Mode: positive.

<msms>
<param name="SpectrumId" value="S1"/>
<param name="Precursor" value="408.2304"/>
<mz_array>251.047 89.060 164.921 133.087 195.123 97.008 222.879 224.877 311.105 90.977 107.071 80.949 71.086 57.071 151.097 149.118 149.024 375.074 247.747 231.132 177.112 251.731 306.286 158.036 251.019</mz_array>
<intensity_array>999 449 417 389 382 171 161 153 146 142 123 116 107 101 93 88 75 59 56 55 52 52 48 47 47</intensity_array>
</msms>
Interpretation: Low-mass fragments fit 151.097 C6H15O4+, 149.118 C7H17O3+, 133.087 C6H13O3+, 107.071 C4H11O3+, 89.060 C4H9O2+. Possible markers: 133.087 (polyethylene glycol unit), 89.060 (polyethylene glycol unit). No formula scored well. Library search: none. The spectrum may be mixed. Retention 2.7 min. Energy setting: 27.5.

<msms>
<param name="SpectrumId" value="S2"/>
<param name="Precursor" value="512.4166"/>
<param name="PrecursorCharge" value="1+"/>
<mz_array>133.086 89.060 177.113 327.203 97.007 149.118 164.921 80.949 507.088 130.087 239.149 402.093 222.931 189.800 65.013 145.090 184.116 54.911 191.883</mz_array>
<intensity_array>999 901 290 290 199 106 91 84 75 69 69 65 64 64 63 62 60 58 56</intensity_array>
<ion>"C6H13O3+" "C4H9O2+" "C8H17O4+" "C14H31O8+ (loss of C12H27N)" "" "C7H17O3+" "" "" "" "" "C10H23O6+" "" "" "" "" "" "" "" ""</ion>
</msms>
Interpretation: Likely formula C26H54O8 ([M+NH4]+, ion C26H58NO8+). Class: Organooxygen compounds. Estimated probability 0.90. Retention 2.7 min. Energy setting: 27.5.
Candidates for C26H54O8 [M+NH4]+, with the chance of each: 0.32 Dodecylheptaglycol, CCCCCCCCCCCCOCCOCCOCCOCCOCCOCCOCCO; 0.04 CCCCCCCCCCC(C)OCCOCCOCCOCCOCCOCCOCCO (in silico); 0.64 other

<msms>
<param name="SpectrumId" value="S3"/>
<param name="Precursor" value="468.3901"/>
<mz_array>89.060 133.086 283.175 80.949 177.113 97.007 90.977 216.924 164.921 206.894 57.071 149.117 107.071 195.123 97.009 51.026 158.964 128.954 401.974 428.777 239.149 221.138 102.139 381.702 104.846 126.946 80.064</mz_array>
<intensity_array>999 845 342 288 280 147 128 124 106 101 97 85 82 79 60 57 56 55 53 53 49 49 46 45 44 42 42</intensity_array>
<ion>"" "" "C12H27O7+ (loss of C12H27N)" "" "" "" "" "" "" "" "C4H9+" "C7H17O3+" "C4H11O3+" "C8H19O5+" "" "" "" "" "" "" "C10H23O6+" "" "" "" "" "" ""</ion>
</msms>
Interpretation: Likely formula C24H50O7 ([M+NH4]+, ion C24H54NO7+). Class: Organooxygen compounds. Estimated probability 0.79. Retention 2.7 min. Energy setting: 27.5.
Candidates for C24H50O7 [M+NH4]+, with the chance of each: 0.20 Hexaethylene glycol monododecyl ether, CCCCCCCCCCCCOCCOCCOCCOCCOCCOCCO; 0.80 other

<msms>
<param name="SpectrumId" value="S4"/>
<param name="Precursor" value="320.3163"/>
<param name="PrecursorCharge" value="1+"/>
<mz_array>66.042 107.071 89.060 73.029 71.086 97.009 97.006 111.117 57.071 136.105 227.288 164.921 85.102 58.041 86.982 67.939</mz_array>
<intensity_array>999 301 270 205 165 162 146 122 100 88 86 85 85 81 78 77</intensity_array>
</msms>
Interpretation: Tentative composition C18H42NO3+. Some main peaks are unassigned, so the spectrum may be mixed. Retention 2.7 min. Energy setting: 27.5.

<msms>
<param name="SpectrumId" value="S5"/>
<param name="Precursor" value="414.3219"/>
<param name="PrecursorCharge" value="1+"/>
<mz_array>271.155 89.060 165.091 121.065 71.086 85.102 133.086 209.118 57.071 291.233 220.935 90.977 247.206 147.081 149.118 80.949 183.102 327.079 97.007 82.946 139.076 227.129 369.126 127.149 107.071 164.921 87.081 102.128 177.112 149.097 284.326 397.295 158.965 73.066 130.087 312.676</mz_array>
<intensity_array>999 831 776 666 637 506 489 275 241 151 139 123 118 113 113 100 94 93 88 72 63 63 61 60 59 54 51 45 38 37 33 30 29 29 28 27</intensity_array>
<ion>"C14H23O5+ (loss of C9H21N)" "" "C10H13O2+" "C8H9O+" "C5H11+" "C6H13+" "" "C12H17O3+" "C4H9+" "" "" "" "" "C10H11O+" "C7H17O3+" "" "C10H15O3+" "" "" "" "C8H11O2+" "C12H19O4+ (loss of C11H25NO)" "" "C9H19+" "C4H11O3+" "" "C5H11O+" "" "" "" "" "" "" "" "" ""</ion>
</msms>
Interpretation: Likely formula C23H40O5 ([M+NH4]+, ion C23H44NO5+). Estimated probability 0.95. Retention 2.7 min. Energy setting: 27.5.
Candidates for C23H40O5 [M+NH4]+, with the chance of each: 0.30 CCCCCCC(C)(C)c1ccc(OCCOCCOCCOCCO)cc1; 0.70 other

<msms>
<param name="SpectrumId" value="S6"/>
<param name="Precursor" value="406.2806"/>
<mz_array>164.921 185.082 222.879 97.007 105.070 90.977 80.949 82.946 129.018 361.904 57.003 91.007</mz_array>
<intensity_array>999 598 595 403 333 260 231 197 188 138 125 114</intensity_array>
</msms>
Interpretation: Tentative composition C20H40NO7+. Some main peaks are unassigned, so the spectrum may be mixed. Retention 2.6 min. Energy setting: 27.5.

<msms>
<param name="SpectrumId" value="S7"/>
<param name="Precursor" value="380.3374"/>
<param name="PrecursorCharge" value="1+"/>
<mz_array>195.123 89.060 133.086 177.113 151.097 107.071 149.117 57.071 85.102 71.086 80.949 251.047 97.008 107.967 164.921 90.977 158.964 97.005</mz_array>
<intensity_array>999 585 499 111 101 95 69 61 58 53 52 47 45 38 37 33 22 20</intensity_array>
<ion>"C8H19O5+ (loss of C12H27N)" "" "" "" "C6H15O4+" "C4H11O3+" "C7H17O3+" "C4H9+" "C6H13+" "C5H11+" "" "" "" "" "" "" "" ""</ion>
</msms>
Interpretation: [M+NH4]+ of C20H42O5; a weak lead is 3,6,9,12-Tetraoxatetracosan-1-ol, CCCCCCCCCCCCOCCOCCOCCOCCO or something close to it. Class: Organooxygen compounds. Estimated probability 0.68. Retention 2.6 min. Energy setting: 27.5.
Candidates for C20H42O5 [M+NH4]+, with the chance of each: 0.68 3,6,9,12-Tetraoxatetracosan-1-ol, CCCCCCCCCCCCOCCOCCOCCOCCO; 0.09 2-[2-[2-(2-dodecan-2-yloxyethoxy)ethoxy]ethoxy]ethanol, CCCCCCCCCCC(C)OCCOCCOCCOCCO; 0.06 2-[2-[2-(2-dodecan-3-yloxyethoxy)ethoxy]ethoxy]ethanol, CCCCCCCCCC(CC)OCCOCCOCCOCCO; 0.17 other

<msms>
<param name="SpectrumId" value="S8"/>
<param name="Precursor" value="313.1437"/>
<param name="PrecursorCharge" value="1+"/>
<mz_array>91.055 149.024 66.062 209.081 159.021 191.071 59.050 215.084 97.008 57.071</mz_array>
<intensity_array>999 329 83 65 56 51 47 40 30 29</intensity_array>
<ion>"C7H7+" "C8H5O3+ (loss of C11H16O)" "" "C11H13O4+ (loss of C8H8)" "" "C11H11O3+ (loss of C8H10O)" "C3H7O+" "" "" ""</ion>
</msms>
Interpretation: Likely Benzyl butyl phthalate, CCCCOC(=O)c1ccccc1C(=O)OCc1ccccc1 or a close isomer (C19H20O4, [M+H]+). Class: Benzene and substituted derivatives. Estimated probability 0.83. Retention 2.7 min. Energy setting: 27.5.
Candidates for C19H20O4 [M+H]+, with the chance of each: 0.83 Benzyl butyl phthalate, CCCCOC(=O)c1ccccc1C(=O)OCc1ccccc1; 0.17 other

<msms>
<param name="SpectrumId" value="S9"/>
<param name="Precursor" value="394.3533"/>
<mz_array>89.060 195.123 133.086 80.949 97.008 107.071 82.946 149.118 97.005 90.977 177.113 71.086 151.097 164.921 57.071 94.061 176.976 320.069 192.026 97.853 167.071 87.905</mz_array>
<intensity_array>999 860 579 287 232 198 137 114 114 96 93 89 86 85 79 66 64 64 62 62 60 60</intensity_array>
<ion>"" "C8H19O5+ (loss of C13H29N)" "" "" "" "C4H11O3+" "" "C7H17O3+" "" "" "" "C5H11+" "C6H15O4+" "" "C4H9+" "" "" "" "" "" "" ""</ion>
</msms>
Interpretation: Likely formula C21H44O5 ([M+NH4]+, ion C21H48NO5+). Class: Organooxygen compounds. A better scan would help confirm this. Estimated probability 0.85. Retention 2.7 min. Energy setting: 27.5.
Candidates for C21H44O5 [M+NH4]+, with the chance of each: 0.18 2-[2-[2-(2-tridecoxyethoxy)ethoxy]ethoxy]ethanol, CCCCCCCCCCCCCOCCOCCOCCOCCO; 0.03 CCCCCCCCCCCC(C)OCCOCCOCCOCCO (in silico); 0.79 other

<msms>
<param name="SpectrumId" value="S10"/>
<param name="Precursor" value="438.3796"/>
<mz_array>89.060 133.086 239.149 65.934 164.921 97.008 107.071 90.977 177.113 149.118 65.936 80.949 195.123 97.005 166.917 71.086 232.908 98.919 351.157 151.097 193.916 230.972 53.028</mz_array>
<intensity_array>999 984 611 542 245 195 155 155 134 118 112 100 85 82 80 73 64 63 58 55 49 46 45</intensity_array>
<ion>"" "" "C10H23O6+ (loss of C13H29N)" "" "" "" "C4H11O3+" "" "" "C7H17O3+" "" "" "C8H19O5+" "" "" "C5H11+" "" "" "" "C6H15O4+" "" "" ""</ion>
</msms>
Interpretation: Likely formula C23H48O6 ([M+NH4]+, ion C23H52NO6+). Class: Organooxygen compounds. Estimated probability 0.88. Retention 2.7 min. Energy setting: 27.5.
Candidates for C23H48O6 [M+NH4]+, with the chance of each: 0.30 2-[2-[2-[2-(2-tridecoxyethoxy)ethoxy]ethoxy]ethoxy]ethanol, CCCCCCCCCCCCCOCCOCCOCCOCCOCCO; 0.07 CCCCCCCCCCCC(C)OCCOCCOCCOCCOCCO (in silico); 0.63 other

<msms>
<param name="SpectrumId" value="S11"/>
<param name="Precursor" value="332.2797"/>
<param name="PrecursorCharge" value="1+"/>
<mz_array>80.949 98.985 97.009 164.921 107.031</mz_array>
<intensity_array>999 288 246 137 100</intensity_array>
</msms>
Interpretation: Tentative composition C18H38NO4+. A better scan would help confirm this. Some main peaks are unassigned, so the spectrum may be mixed. Retention 2.6 min. Energy setting: 27.5.

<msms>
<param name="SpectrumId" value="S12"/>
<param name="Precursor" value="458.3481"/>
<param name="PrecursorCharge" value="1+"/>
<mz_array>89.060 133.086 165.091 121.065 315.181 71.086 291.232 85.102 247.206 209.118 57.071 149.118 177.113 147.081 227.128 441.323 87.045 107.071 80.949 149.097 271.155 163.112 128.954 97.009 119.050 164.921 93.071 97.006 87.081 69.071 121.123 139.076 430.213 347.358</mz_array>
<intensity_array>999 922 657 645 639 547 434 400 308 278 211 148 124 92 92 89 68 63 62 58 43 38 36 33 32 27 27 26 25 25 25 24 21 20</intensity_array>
<ion>"" "" "C10H13O2+" "C8H9O+" "C16H27O6+ (loss of C9H21N)" "C5H11+" "" "C6H13+" "C17H27O+" "C12H17O3+" "C4H9+" "C7H17O3+" "" "C10H11O+" "C12H19O4+" "C25H45O6+ (loss of NH3)" "C4H7O2+" "C4H11O3+" "" "C10H13O+" "C14H23O5+ (loss of C11H25NO)" "" "" "" "" "" "" "" "" "" "" "" "" ""</ion>
</msms>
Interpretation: [M+NH4]+ of C25H44O6; a weak lead is CCCCCCCCCc1ccc(OCCOCCOCCOCCOCCO)cc1 or something close to it. Class: Benzene and substituted derivatives. Estimated probability 0.51. Retention 2.6 min. Energy setting: 27.5.
Candidates for C25H44O6 [M+NH4]+, with the chance of each: 0.28 CCCCCCC(C)(C)c1ccc(OCCOCCOCCOCCOCCO)cc1; 0.14 CCCCCCCCCc1ccc(OCCOCCOCCOCCOCCO)cc1; 0.58 other

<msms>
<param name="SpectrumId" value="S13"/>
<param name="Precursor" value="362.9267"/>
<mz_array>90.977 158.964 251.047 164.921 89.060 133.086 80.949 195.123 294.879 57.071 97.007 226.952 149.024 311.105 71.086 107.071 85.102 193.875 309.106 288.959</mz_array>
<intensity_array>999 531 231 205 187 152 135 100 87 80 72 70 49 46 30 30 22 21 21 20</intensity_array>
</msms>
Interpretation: Likely salt cluster ion: C5H5O10Na6+. Estimated probability 0.94. The spectrum may be mixed. Retention 2.6 min. Energy setting: 27.5.

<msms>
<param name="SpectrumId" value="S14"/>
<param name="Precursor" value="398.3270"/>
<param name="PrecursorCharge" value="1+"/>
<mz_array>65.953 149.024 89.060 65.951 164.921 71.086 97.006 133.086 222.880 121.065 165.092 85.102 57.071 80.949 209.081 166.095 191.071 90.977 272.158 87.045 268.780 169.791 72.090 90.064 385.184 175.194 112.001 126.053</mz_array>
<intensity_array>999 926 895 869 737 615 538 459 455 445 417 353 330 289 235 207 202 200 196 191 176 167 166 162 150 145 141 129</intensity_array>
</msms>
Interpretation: Tentative composition C23H44NO4+. Some main peaks are unassigned, so the spectrum may be mixed. Retention 2.7 min. Energy setting: 27.5.

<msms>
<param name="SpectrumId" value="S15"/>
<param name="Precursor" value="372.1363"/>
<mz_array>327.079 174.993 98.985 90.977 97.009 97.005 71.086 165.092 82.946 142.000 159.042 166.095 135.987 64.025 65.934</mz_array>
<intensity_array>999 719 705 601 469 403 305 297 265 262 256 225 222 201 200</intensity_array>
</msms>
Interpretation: Precursor loses C2H7N to 327.079. Low-mass fragments fit 165.092 C10H13O2+. No formula scored well. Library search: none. The spectrum may be mixed. Retention 2.7 min. Energy setting: 27.5.

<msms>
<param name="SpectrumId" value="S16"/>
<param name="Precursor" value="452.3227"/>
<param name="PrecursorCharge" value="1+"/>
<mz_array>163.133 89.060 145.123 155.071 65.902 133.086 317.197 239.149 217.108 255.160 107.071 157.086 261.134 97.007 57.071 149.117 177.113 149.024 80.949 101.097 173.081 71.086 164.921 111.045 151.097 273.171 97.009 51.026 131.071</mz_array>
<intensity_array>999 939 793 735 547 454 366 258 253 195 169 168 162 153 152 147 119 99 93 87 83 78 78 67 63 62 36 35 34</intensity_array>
<ion>"C8H19O3+ (*OCCOCCOCCCC)" "C4H9O2+" "C8H17O2+ (*CCOCCOCCCC)" "C8H11O3+" "" "C6H13O3+" "" "C10H23O6+" "C10H17O5+" "" "C4H11O3+" "C8H13O3+" "" "" "C4H9+ (*CCCC)" "C7H17O3+" "C8H17O4+" "C8H5O3+" "" "C6H13O+ (*CCOCCCC)" "C8H13O4+" "C5H11+" "" "C6H7O2+" "C6H15O4+" "" "" "" ""</ion>
</msms>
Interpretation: [M+NH4]+ of C22H42O8, probably Bis[2-(2-butoxyethoxy)ethyl] hexandioate, CCCCOCCOCCOC(=O)CCCCC(=O)OCCOCCOCCCC. Estimated probability 0.71. Retention 2.6 min. Energy setting: 27.5.
Candidates for C22H42O8 [M+NH4]+, with the chance of each: 0.71 Bis[2-(2-butoxyethoxy)ethyl] hexandioate, CCCCOCCOCCOC(=O)CCCCC(=O)OCCOCCOCCCC; 0.29 other

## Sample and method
Acquired on: Thermo Q Exactive Orbitrap
Run type: blank
Method: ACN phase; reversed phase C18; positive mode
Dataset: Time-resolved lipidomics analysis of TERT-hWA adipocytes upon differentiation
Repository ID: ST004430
